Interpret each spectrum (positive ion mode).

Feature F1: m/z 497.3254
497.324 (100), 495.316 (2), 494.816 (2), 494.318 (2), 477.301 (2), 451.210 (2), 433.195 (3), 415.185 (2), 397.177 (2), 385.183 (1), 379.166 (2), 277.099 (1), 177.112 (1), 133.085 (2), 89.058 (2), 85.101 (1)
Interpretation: Fragments with one fitting formula: 89.058 C4H9O2+, 85.101 C6H13+. Often a marker: 89.058 (polyethylene glycol unit); isomers are possible. No formula scored well. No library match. RT 400 s.

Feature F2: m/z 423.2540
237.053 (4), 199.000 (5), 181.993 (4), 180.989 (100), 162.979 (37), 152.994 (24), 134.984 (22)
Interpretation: Tentatively dibutyl 2-dibutoxyphosphorylbutanedioate, CCCCOC(=O)CC(C(=O)OCCCC)P(=O)(OCCCC)OCCCC (C20H39O7P, [M+H]+). Likely class: Organic phosphonic acids and derivatives. RT 421 s.
Chance of each structure for C20H39O7P [M+H]+: dibutyl 2-dibutoxyphosphorylbutanedioate, CCCCOC(=O)CC(C(=O)OCCCC)P(=O)(OCCCC)OCCCC, p=0.64 | other, p=0.36
Fragment ions: 134.984: C3H4O4P+ | 152.994: C3H6O5P+ | 162.979: C4H4O5P+ | 180.989: C4H6O6P+ | 199.000: C4H8O7P+ | 237.053: C8H14O6P+

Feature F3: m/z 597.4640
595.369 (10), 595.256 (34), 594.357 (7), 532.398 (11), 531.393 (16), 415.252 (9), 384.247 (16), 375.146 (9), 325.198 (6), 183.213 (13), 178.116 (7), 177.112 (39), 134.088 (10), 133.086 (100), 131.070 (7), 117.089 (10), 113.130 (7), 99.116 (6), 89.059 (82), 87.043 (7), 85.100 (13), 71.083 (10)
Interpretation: Ion C31H65O10+, likely [M+H]+ of C31H64O10; structure open. Likely class: Organooxygen compounds. A better scan would help confirm this. RT 420 s.
Chance of each structure for C31H64O10 [M+H]+: CCCCCCCCCCCCCOCCOCCOCCOCCOCCOCCOCCOCCOCCO, p=0.23 | CC(C)CCCCCCCCCCOCCOCCOCCOCCOCCOCCOCCOCCOCCO, p=0.03 | other, p=0.74
Fragment ions: 85.100: C6H13+ | 87.043: C4H7O2+ | 89.059: C4H9O2+ | 99.116: C7H15+ | 131.070: C6H11O3+ | 133.086: C6H13O3+ | 177.112: C8H17O4+ | 183.213: C13H27+ | 415.252: C18H39O10+ | 531.393: C29H55O8+ (loss of C2H10O2)

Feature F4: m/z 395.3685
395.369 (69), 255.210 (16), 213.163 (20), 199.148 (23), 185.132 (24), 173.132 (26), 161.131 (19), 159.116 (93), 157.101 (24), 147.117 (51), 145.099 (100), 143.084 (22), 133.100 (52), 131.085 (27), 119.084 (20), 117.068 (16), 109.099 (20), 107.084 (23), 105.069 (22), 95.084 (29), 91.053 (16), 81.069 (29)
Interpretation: Ion formula probably C29H47+. Likely class: Steroids and steroid derivatives. RT 436 s.
Chance of each structure: Ikshusterol, CCC(CCC(C)C1CCC2C3C(O)C=C4CC(O)CCC4(C)C3CCC12C)C(C)C as [M+H-2H2O]+, p=0.19 | Stigmast-4-ene-3,6-diol, CCC(CCC(C)C1CCC2C3CC(O)C4=CC(O)CCC4(C)C3CCC12C)C(C)C as [M+H-2H2O]+, p=0.04 | CCC(CCC(C)C1CCC2C3C=CC4=CC=CCC4(C)C3CCC12C)C(C)C as [M+H]+, p=0.04 | other, p=0.73
Fragment ions: 81.069: C6H9+ | 91.053: C7H7+ | 95.084: C7H11+ | 105.069: C8H9+ | 107.084: C8H11+ | 117.068: C9H9+ | 119.084: C9H11+ | 131.085: C10H11+ | 133.100: C10H13+ | 143.084: C11H11+ | 147.117: C11H15+ | 157.101: C12H13+ | 159.116: C12H15+ | 161.131: C12H17+ | 173.132: C13H17+ | 185.132: C14H17+ | 199.148: C15H19+ | 213.163: C16H21+ | 255.210: C19H27+ | 395.369: C29H47+ precursor

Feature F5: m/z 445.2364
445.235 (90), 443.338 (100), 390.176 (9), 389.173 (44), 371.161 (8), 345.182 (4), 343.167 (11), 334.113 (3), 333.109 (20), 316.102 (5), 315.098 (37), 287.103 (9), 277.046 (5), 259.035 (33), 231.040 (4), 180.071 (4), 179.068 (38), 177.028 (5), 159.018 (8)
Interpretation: Ion formula probably C20H39NaO7P+. A better scan would help confirm this. RT 421 s.
Fragment ions: 159.018: C4H9NaO3P+ | 177.028: C4H11NaO4P+ | 179.068: C8H12NaO3+ | 259.035: C8H13NaO6P+ | 277.046: C8H15NaO7P+ | 287.103: C11H21NaO5P+ | 315.098: C12H21NaO6P+ | 333.109: C12H23NaO7P+ | 371.161: C16H29NaO6P+ (loss of C4H10O) | 389.173: C16H31NaO7P+ (loss of C4H8) | 445.235: C20H39NaO7P+ precursor

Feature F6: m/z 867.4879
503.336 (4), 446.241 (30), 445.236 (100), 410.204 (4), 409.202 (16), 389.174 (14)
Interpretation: Ion formula probably C40H78NaO14P2+. RT 423 s.

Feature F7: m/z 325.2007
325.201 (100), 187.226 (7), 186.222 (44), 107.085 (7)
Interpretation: Ion formula C16H30NaO5+; adduct and structure open. This ion alone may not settle the call. RT 421 s.

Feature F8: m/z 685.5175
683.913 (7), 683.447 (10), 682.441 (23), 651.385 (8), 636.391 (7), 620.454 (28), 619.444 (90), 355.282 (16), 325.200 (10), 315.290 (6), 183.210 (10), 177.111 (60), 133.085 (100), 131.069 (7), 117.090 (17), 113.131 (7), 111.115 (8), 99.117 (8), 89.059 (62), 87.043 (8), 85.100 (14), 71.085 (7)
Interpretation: Fragments with one fitting formula: 113.131 C8H17+, 111.115 C8H15+, 99.117 C7H15+, 89.059 C4H9O2+, 87.043 C4H7O2+, 85.100 C6H13+, 71.085 C5H11+. Often a marker: 89.059 (polyethylene glycol unit); isomers are possible. No formula scored well. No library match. RT 418 s.

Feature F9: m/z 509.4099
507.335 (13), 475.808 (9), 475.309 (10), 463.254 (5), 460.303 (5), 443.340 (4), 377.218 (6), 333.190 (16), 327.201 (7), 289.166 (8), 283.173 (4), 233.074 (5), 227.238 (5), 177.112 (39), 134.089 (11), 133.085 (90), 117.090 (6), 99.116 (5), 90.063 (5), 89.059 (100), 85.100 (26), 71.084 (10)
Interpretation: Ion C27H57O8+, likely [M+H]+ of C27H56O8; structure open. Likely class: Organooxygen compounds. A better scan would help confirm this. RT 415 s.
Chance of each structure for C27H56O8 [M+H]+: CCCCCCCCCCCCCOCCOCCOCCOCCOCCOCCOCCO, p=0.10 | CC(C)CCCCCCCCCCOCCOCCOCCOCCOCCOCCOCCO, p=0.08 | other, p=0.82
Fragment ions: 71.084: C5H11+ | 85.100: C6H13+ | 99.116: C7H15+ | 117.090: C6H13O2+ | 227.238: C15H31O+ | 283.173: C12H27O7+ | 327.201: C14H31O8+ | 443.340: C25H47O6+ (loss of C2H10O2)

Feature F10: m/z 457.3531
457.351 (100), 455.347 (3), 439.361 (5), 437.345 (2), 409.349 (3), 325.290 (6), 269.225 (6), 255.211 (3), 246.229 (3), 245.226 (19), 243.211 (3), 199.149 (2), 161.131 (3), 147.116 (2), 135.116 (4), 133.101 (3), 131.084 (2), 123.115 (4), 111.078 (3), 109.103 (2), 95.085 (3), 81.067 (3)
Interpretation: Neutral losses: HF to 437.345, CH4S to 409.349. Fragments with one fitting formula: 109.103 C8H13+. No formula scored well. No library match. RT 447 s.

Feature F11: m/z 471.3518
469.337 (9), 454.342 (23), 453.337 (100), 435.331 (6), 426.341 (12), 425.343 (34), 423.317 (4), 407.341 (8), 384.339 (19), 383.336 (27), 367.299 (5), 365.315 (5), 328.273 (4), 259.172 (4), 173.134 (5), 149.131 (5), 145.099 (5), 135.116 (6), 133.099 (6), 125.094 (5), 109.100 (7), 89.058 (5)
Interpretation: Ion C30H47O4+, likely [M+H]+ of C30H46O4; structure open. RT 444 s.
Chance of each structure for C30H46O4 [M+H]+: CC1(C)CCC2(C)CCC3(C)C(=CC4OC(=O)CC5(C)C(C(C)(C)C(=O)O)CCC3(C)C45)C2C1, p=0.10 | enoxolone, CC1(C(=O)O)CCC2(C)CCC3(C)C(=CC(=O)C4C5(C)CCC(O)C(C)(C)C5CCC43C)C2C1, p=0.04 | other, p=0.86
Fragment ions: 109.100: C8H13+ | 125.094: C8H13O+ | 135.116: C10H15+ | 173.134: C13H17+ | 259.172: C17H23O2+ | 367.299: C26H39O+ | 383.336: C27H43O+ (loss of C3H4O3) | 425.343: C29H45O2+ (loss of CH2O2) | 435.331: C30H43O2+ (loss of 2 H2O) | 453.337: C30H45O3+ (loss of H2O)

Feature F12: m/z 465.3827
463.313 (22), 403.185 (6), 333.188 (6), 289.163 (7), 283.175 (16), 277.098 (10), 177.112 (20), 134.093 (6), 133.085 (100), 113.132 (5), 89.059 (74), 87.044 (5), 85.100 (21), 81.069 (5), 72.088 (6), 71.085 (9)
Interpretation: Ion C25H53O7+, likely [M+H]+ of C25H52O7; structure open. Likely class: Organooxygen compounds. A better scan would help confirm this. RT 414 s.
Chance of each structure for C25H52O7 [M+H]+: CCCCCCCCCCCCCOCCOCCOCCOCCOCCOCCO, p=0.27 | CC(C)CCCCCCCCCCOCCOCCOCCOCCOCCOCCO, p=0.04 | other, p=0.69
Fragment ions: 71.085: C5H11+ | 81.069: C6H9+ | 85.100: C6H13+ | 87.044: C4H7O2+ | 113.132: C8H17+ | 283.175: C12H27O7+

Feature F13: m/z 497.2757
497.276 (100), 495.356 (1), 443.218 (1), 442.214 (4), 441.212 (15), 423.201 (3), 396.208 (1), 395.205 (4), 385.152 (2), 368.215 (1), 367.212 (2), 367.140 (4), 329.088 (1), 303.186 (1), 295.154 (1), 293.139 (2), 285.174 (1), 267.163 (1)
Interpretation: Ion C24H42NaO9+, likely [M+Na]+ of C24H42O9; structure open. This ion alone may not settle the call. RT 434 s.
Fragment ions: 267.163: C15H23O4+ | 293.139: C14H22NaO5+ | 367.140: C16H24NaO8+ | 385.152: C16H26NaO9+ | 423.201: C20H32NaO8+ (loss of C4H10O) | 441.212: C20H34NaO9+ (loss of C4H8) | 497.276: C24H42NaO9+ precursor

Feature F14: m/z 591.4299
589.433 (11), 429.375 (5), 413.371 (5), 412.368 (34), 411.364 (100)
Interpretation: Ion C35H59O7+, likely [M+H]+ of C35H58O7; structure open. A better scan would help confirm this. RT 448 s.
Chance of each structure for C35H58O7 [M+H]+: CCC(CCC(C)C1CCC2C3C(=O)C=C4CC(OC5OC(CO)C(O)C(O)C5O)CCC4(C)C3CCC12C)C(C)C, p=0.38 | other, p=0.62
Fragment ions: 411.364: C29H47O+ | 429.375: C29H49O2+

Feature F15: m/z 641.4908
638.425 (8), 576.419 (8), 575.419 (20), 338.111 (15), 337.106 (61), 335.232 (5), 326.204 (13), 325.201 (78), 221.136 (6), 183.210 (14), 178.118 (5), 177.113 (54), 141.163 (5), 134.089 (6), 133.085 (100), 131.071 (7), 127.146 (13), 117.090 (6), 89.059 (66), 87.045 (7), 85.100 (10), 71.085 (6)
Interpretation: Ion C33H69O11+, likely [M+H]+ of C33H68O11; structure open. Likely class: Organooxygen compounds. A better scan would help confirm this. RT 418 s.
Chance of each structure for C33H68O11 [M+H]+: C13-Alcohol-10-ethoxylate, CCCCCCCCCCCCCOCCOCCOCCOCCOCCOCCOCCOCCOCCOCCO, p=0.24 | other, p=0.76
Fragment ions: 71.085: C5H11+ | 85.100: C6H13+ | 87.045: C4H7O2+ | 89.059: C4H9O2+ | 117.090: C6H13O2+ | 131.071: C6H11O3+ | 133.085: C6H13O3+ | 141.163: C10H21+ | 177.113: C8H17O4+ | 183.210: C13H27+ | 221.136: C10H21O5+ | 325.201: C18H29O5+ | 575.419: C31H59O9+ (loss of C2H10O2)

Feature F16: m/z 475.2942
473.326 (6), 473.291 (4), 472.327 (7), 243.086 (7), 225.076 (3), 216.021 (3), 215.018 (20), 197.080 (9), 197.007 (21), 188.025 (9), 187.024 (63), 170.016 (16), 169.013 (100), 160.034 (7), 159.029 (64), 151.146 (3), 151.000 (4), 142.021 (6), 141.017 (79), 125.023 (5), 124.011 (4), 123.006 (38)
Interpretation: Ion C24H43O9+, likely [M+H]+ of C24H42O9; structure open. A better scan would help confirm this. RT 434 s.
Chance of each structure for C24H42O9 [M+H]+: CCCCOC(=O)CC(C(=O)OCCCC)C(C(=O)OCCCC)C(O)C(=O)OCCCC (in silico), p=0.10 | other, p=0.90
Fragment ions: 125.023: C6H5O3+ | 141.017: C6H5O4+ | 159.029: C6H7O5+ | 169.013: C7H5O5+ | 187.024: C7H7O6+ | 197.007: C8H5O6+ | 197.080: C10H13O4+ | 215.018: C8H7O7+ | 243.086: C11H15O6+

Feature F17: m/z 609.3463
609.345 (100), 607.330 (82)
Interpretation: Ion formula probably C34H50NaO8+. RT 417 s.

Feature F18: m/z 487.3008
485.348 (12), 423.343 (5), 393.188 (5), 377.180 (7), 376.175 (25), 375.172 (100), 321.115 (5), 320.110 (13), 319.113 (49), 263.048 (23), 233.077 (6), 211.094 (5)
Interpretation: Tentatively CC(C)(C)c1cc2c(c(C(C)(C)C)c1)OP(=O)(O)Oc1c(cc(C(C)(C)C)cc1C(C)(C)C)C2 (C29H43O4P, [M+H]+). RT 446 s.
Chance of each structure for C29H43O4P [M+H]+: CC(C)(C)c1cc2c(c(C(C)(C)C)c1)OP(=O)(O)Oc1c(cc(C(C)(C)C)cc1C(C)(C)C)C2, p=0.56 | other, p=0.44
Fragment ions: 319.113: C17H20O4P+ | 375.172: C21H28O4P+

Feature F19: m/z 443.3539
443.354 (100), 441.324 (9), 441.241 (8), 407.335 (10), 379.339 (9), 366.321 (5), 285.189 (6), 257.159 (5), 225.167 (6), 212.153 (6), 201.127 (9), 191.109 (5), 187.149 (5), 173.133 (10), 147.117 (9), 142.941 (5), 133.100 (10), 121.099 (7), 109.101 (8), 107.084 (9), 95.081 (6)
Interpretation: Ion formula probably C29H47O3+. RT 445 s.
Chance of each structure for C29H46O3 [M+H]+: CC(=O)C1CCC2(C)CCC3(C)C(CCC4C5(C)CC(O)C(=O)C(C)(C)C5CCC43C)C12, p=0.09 | CC1(O)COC23CCC1C2C1CCC2C4(C)CCC(=O)C(C)(C)C4CCC2(C)C1(C)CC3, p=0.07 | CC1(C)CCC2(O)CCC3(C)C(=CC(O)C4C5(C)C(O)C=CC(C)(C)C5CCC43C)C2C1, p=0.05 | other, p=0.79
Fragment ions: 107.084: C8H11+ | 109.101: C8H13+ | 133.100: C10H13+ | 147.117: C11H15+ | 173.133: C13H17+ | 187.149: C14H19+ | 191.109: C12H15O2+ | 201.127: C14H17O+ | 285.189: C19H25O2+ | 379.339: C28H43+ (loss of CH2O2 + H2O) | 407.335: C29H43O+ (loss of 2 H2O) | 443.354: C29H47O3+ precursor

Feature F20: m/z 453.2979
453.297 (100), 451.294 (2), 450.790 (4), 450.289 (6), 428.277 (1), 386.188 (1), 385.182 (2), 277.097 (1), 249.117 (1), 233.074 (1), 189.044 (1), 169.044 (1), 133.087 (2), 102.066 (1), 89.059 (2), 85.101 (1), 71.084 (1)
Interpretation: Fragments with one fitting formula: 89.059 C4H9O2+, 85.101 C6H13+, 71.084 C5H11+. Often a marker: 89.059 (polyethylene glycol unit); isomers are possible. No formula scored well. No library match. RT 402 s.

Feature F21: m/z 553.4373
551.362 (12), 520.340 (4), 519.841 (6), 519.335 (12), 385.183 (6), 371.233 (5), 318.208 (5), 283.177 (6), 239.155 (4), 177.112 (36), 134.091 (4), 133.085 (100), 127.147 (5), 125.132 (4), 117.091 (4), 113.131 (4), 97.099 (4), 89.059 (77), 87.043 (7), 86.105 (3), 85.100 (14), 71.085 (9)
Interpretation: Ion formula probably C29H61O9+. A better scan would help confirm this. RT 410 s.
Chance of each structure for C29H60O9 [M+H]+: CCCCCCCCCCCCCOCCOCCOCCOCCOCCOCCOCCOCCO, p=0.19 | CC(C)CCCCCCCCCCOCCOCCOCCOCCOCCOCCOCCOCCO, p=0.03 | other, p=0.78
Fragment ions: 71.085: C5H11+ | 85.100: C6H13+ | 87.043: C4H7O2+ | 89.059: C4H9O2+ | 113.131: C8H17+ | 117.091: C6H13O2+ | 127.147: C9H19+ | 133.085: C6H13O3+ | 177.112: C8H17O4+ | 283.177: C12H27O7+

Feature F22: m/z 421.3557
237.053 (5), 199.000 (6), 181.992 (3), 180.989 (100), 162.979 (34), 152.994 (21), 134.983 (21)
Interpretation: Ion formula probably C23H49O6+. A better scan would help confirm this. Much of the strong signal is not assigned to this ion. RT 420 s.

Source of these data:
Organism or sample type: Homo sapiens
MS platform: maXis
Sample: clinical group: pregnant; treatment: before probiotic supplement; material: rectal swab; method: C18 RP-UHPLC, positive, Bruker maXis Impact
Dataset: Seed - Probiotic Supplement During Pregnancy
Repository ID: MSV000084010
